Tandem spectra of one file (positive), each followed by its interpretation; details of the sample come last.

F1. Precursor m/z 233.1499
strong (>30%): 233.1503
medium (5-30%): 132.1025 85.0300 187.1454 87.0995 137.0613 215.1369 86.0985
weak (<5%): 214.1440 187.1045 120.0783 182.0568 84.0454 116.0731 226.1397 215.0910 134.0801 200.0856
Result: Best ion formula, uncertain: C10H21N2O4+. tR 1.3 min.

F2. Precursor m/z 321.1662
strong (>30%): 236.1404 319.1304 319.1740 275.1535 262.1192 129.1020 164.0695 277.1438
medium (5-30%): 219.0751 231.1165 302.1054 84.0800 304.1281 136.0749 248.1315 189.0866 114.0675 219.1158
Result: By mass alone: 129.1020 C6H13N2O+. tR 1.4 min.

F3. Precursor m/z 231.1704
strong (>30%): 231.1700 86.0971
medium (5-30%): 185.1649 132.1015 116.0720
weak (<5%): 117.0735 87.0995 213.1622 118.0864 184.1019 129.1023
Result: C11H23N2O3+; most likely C11H22N2O3 as [M+H]+. No structure assigned. A better scan would help confirm this. tR 1.5 min.
Assigned peaks: m/z 86.0971 C5H12N+ | m/z 118.0864 C5H12NO2+ | m/z 132.1015 C6H14NO2+ | m/z 185.1649 C10H21N2O+ | m/z 231.1700 C11H23N2O3+ precursor
Candidates for C11H22N2O3 [M+H]+, with the chance of each: H-Ile-Val-OH, CCC(C)C(N)C(=O)NC(C(=O)O)C(C)C (0.09) | Leucylvaline, CC(C)CC(N)C(=O)NC(C(=O)O)C(C)C (0.04) | other (0.87)

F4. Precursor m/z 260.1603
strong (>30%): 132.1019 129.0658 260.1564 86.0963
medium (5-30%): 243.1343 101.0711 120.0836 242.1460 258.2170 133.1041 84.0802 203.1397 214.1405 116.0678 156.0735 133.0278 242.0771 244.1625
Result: C11H22N3O4+; most likely C11H21N3O4 as [M+H]+. No structure assigned. tR 1.4 min.
Assigned peaks: m/z 84.0802 C5H10N+ | m/z 86.0963 C5H12N+ | m/z 101.0711 C4H9N2O+ | m/z 129.0658 C5H9N2O2+ | m/z 132.1019 C6H14NO2+ | m/z 133.0278 C8H5O2+ | m/z 203.1397 C9H19N2O3+ | m/z 243.1343 C11H19N2O4+

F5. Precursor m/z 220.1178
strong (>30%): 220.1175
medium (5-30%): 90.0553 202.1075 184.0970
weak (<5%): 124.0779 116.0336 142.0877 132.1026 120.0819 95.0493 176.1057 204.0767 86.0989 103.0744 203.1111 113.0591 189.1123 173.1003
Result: [M+H]+ of C9H17NO5, probably pantothenic acid, CC(C)(CO)C(O)C(=O)NCCC(=O)O. tR 1.4 min.
Assigned peaks: m/z 90.0553 C3H8NO2+ | m/z 95.0493 C6H7O+ | m/z 103.0744 C5H11O2+ (piece *C(O)C(C)(C)CO) | m/z 113.0591 C6H9O2+ | m/z 116.0336 C4H6NO3+ (piece *C(=O)NCCC(=O)O) | m/z 132.1026 C6H14NO2+ | m/z 184.0970 C9H14NO3+ | m/z 202.1075 C9H16NO4+ | m/z 220.1175 C9H18NO5+ precursor
Candidates for C9H17NO5 [M+H]+, with the chance of each: pantothenic acid, CC(C)(CO)C(O)C(=O)NCCC(=O)O (0.88) | other (0.12)

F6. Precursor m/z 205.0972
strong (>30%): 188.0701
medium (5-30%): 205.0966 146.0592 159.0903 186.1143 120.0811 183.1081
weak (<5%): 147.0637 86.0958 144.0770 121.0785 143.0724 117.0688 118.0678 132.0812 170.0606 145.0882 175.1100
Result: C11H13N2O2+; most likely C11H12N2O2 as [M+H]+. No structure assigned. A better scan would help confirm this. tR 1.4 min.
Assigned peaks: m/z 120.0811 C8H10N+ | m/z 146.0592 C9H8NO+ | m/z 188.0701 C11H10NO2+ | m/z 205.0966 C11H13N2O2+ precursor
Candidates for C11H12N2O2 [M+H]+, with the chance of each: Tryptophan, NC(Cc1c[nH]c2ccccc12)C(=O)O (0.23) | other (0.77)

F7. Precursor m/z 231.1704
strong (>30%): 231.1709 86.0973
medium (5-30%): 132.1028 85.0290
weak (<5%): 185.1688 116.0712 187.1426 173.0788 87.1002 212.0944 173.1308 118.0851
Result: C11H23N2O3+; most likely C11H22N2O3 as [M+H]+. No structure assigned. A better scan would help confirm this. tR 1.4 min.
Assigned peaks: m/z 85.0290 C4H5O2+ | m/z 86.0973 C5H12N+ | m/z 116.0712 C5H10NO2+ | m/z 132.1028 C6H14NO2+ | m/z 231.1709 C11H23N2O3+ precursor
Candidates for C11H22N2O3 [M+H]+, with the chance of each: H-Ile-Val-OH, CCC(C)C(N)C(=O)NC(C(=O)O)C(C)C (0.09) | Leucylvaline, CC(C)CC(N)C(=O)NC(C(=O)O)C(C)C (0.04) | other (0.87)

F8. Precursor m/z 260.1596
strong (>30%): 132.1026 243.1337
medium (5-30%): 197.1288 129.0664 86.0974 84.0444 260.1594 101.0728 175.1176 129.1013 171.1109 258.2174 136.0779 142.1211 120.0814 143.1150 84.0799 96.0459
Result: Best ion formula, uncertain: C11H22N3O4+. tR 1.4 min.
Assigned peaks: m/z 84.0444 C4H6NO+ | m/z 84.0799 C5H10N+ | m/z 86.0974 C5H12N+ | m/z 120.0814 C8H10N+ | m/z 129.0664 C5H9N2O2+ | m/z 132.1026 C6H14NO2+ | m/z 197.1288 C10H17N2O2+ | m/z 243.1337 C11H19N2O4+ | m/z 260.1594 C11H22N3O4+ precursor

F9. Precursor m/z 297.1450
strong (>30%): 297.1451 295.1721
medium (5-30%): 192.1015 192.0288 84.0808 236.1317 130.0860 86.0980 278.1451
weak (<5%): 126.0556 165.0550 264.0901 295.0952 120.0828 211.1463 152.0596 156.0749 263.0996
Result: Best ion formula, uncertain: C14H21N2O5+. Another ion of the same compound would help confirm this. tR 1.4 min.

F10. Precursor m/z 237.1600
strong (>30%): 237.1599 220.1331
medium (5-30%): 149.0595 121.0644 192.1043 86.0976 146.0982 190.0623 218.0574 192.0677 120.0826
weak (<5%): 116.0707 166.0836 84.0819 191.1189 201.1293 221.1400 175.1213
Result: Best ion formula, uncertain: C13H21N2O2+. tR 1.4 min.

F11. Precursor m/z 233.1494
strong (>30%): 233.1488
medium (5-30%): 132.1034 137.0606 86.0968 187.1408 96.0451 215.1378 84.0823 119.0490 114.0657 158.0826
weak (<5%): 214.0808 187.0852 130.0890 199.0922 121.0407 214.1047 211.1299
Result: C10H21N2O4+; most likely C10H20N2O4 as [M+H]+. No structure assigned. tR 1.3 min.

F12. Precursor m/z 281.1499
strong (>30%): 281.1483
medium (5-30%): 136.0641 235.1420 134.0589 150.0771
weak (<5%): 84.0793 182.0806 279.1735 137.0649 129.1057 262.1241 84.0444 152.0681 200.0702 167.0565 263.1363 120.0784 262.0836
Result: Best ion formula, uncertain: C14H21N2O4+. A better scan would help confirm this. tR 1.4 min.

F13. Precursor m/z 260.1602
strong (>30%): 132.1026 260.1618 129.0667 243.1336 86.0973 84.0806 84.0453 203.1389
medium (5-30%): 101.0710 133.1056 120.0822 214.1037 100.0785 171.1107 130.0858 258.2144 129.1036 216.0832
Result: C11H22N3O4+; most likely C11H21N3O4 as [M+H]+. No structure assigned. tR 1.4 min.
Assigned peaks: m/z 84.0453 C4H6NO+ | m/z 84.0806 C5H10N+ | m/z 86.0973 C5H12N+ | m/z 101.0710 C4H9N2O+ | m/z 129.0667 C5H9N2O2+ | m/z 130.0858 C6H12NO2+ | m/z 132.1026 C6H14NO2+ | m/z 203.1389 C9H19N2O3+ | m/z 243.1336 C11H19N2O4+ | m/z 260.1618 C11H22N3O4+ precursor
Candidates for C11H21N3O4 [M+H]+, with the chance of each: Gln-Leu, CC(C)CC(NC(=O)C(N)CCC(N)=O)C(=O)O (0.07) | CC(C)CC(NC(=O)CCC(N)C(N)=O)C(=O)O (in silico) (0.05) | other (0.88)

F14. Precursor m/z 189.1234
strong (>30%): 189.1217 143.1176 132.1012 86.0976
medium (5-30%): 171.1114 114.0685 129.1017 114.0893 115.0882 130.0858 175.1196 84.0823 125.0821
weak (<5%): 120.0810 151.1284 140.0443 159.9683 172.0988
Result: Neutral losses: CH2O2 to 143.1176. By mass alone: 143.1176 C7H15N2O+. tR 1.3 min.

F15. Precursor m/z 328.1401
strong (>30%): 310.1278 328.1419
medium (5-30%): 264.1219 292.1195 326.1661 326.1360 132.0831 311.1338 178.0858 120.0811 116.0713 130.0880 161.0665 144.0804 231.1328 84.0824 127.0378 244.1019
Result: Best ion formula, uncertain: C15H22NO7+. tR 1.3 min.
Assigned peaks: m/z 116.0713 C5H10NO2+ | m/z 120.0811 C8H10N+ | m/z 144.0804 C10H10N+ | m/z 178.0858 C10H12NO2+ | m/z 310.1278 C15H20NO6+ | m/z 328.1419 C15H22NO7+ precursor

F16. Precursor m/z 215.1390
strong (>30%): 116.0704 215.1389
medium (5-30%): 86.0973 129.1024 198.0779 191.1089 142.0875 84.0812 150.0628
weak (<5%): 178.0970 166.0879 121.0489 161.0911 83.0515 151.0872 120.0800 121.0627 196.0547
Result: C10H19N2O3+; most likely C10H18N2O3 as [M+H]+. No structure assigned. tR 1.3 min.
Assigned peaks: m/z 84.0812 C5H10N+ | m/z 86.0973 C5H12N+ | m/z 116.0704 C5H10NO2+ | m/z 120.0800 C8H10N+ | m/z 129.1024 C6H13N2O+ | m/z 151.0872 C8H11N2O+ | m/z 215.1389 C10H19N2O3+ precursor

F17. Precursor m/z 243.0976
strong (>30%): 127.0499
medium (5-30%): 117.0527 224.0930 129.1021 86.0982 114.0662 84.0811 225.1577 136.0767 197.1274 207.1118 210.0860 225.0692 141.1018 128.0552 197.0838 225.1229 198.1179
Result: Best ion formula, uncertain: C10H15N2O5+. tR 1.3 min.
Assigned peaks: m/z 84.0811 C5H10N+ | m/z 127.0499 C5H7N2O2+ | m/z 129.1021 C6H13N2O+ | m/z 136.0767 C8H10NO+ | m/z 141.1018 C7H13N2O+
Candidates for C10H14N2O5 [M+H]+, with the chance of each: Thymidine, Cc1cn(C2CC(O)C(CO)O2)c(=O)[nH]c1=O (0.26) | other (0.74)

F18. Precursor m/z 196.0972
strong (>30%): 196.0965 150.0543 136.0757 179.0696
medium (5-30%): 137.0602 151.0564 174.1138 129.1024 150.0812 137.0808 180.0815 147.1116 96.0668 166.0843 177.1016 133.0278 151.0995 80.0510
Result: C10H14NO3+; most likely C10H13NO3 as [M+H]+. No structure assigned. tR 1.4 min.
Assigned peaks: m/z 133.0278 C8H5O2+ | m/z 136.0757 C8H10NO+ | m/z 137.0602 C8H9O2+ | m/z 150.0543 C8H8NO2+ | m/z 179.0696 C10H11O3+ | m/z 196.0965 C10H14NO3+ precursor
Candidates for C10H13NO3 [M+H]+, with the chance of each: Tyrosine methyl ester, COC(=O)C(N)Cc1ccc(O)cc1 (0.35) | other (0.65)

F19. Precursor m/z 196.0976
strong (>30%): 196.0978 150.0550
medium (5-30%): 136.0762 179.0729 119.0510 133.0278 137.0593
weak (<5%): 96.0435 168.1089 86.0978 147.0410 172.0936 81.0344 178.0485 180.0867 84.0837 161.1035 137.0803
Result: The ion is C10H14NO3+. A better scan would help confirm this. tR 1.4 min.
Assigned peaks: m/z 81.0344 C5H5O+ | m/z 96.0435 C5H6NO+ | m/z 133.0278 C8H5O2+ | m/z 136.0762 C8H10NO+ | m/z 137.0593 C8H9O2+ | m/z 150.0550 C8H8NO2+ | m/z 196.0978 C10H14NO3+ precursor
Candidates for C10H13NO3 [M+H]+, with the chance of each: Tyrosine methyl ester, COC(=O)C(N)Cc1ccc(O)cc1 (0.32) | other (0.68)

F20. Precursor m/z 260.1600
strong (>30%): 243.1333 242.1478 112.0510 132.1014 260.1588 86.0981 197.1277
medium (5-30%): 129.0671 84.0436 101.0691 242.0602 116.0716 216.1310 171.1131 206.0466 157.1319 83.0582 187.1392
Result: Neutral losses: NH3 to 243.1333. By mass alone: 171.1131 C8H15N2O2+. tR 1.3 min.

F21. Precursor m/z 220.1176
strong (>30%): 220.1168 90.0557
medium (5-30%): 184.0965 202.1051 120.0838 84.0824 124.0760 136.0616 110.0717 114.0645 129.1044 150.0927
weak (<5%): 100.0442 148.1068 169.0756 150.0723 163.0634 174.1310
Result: Tentatively pantothenic acid, CC(C)(CO)C(O)C(=O)NCCC(=O)O (C9H17NO5, [M+H]+). tR 1.3 min.

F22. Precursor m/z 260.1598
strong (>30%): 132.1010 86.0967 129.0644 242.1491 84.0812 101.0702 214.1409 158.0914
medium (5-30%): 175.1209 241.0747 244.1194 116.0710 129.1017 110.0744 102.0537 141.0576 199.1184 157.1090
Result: The ion is C11H22N3O4+. A better scan would help confirm this. tR 1.4 min.

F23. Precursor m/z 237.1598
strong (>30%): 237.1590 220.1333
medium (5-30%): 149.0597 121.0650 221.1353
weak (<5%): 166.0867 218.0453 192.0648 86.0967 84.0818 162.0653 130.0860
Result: C13H21N2O2+; most likely C13H20N2O2 as [M+H]+. No structure assigned. tR 1.5 min.
Assigned peaks: m/z 84.0818 C5H10N+ | m/z 86.0967 C5H12N+ | m/z 121.0650 C8H9O+ | m/z 149.0597 C9H9O2+ | m/z 166.0867 C9H12NO2+ | m/z 220.1333 C13H18NO2+ | m/z 237.1590 C13H21N2O2+ precursor
Candidates for C13H20N2O2 [M+H]+, with the chance of each: N-(4-aminobutyl)-3-(2-hydroxyphenyl)propanamide, NCCCCNC(=O)CCc1ccccc1O (0.31) | N-(4-aminobutyl)-3-(4-hydroxyphenyl)propanimidic acid, NCCCCNC(=O)CCc1ccc(O)cc1 (0.09) | other (0.60)

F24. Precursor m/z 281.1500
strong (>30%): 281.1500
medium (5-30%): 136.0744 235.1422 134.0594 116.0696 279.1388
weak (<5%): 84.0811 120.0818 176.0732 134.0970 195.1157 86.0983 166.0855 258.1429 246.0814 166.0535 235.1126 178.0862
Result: Best ion formula, uncertain: C14H21N2O4+. A better scan would help confirm this. tR 1.4 min.

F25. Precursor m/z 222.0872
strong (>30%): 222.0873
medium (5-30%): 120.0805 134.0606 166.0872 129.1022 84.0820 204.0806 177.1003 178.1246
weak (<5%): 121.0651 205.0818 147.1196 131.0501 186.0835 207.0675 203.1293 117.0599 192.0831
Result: C10H12N3O3+; most likely C10H11N3O3 as [M+H]+. No structure assigned. tR 1.4 min.

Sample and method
Source: Mus musculus
Mass spectrometer: Bruker impact HD (Q-TOF)
Material: cecum
Time: embryonic day 17.5
Project: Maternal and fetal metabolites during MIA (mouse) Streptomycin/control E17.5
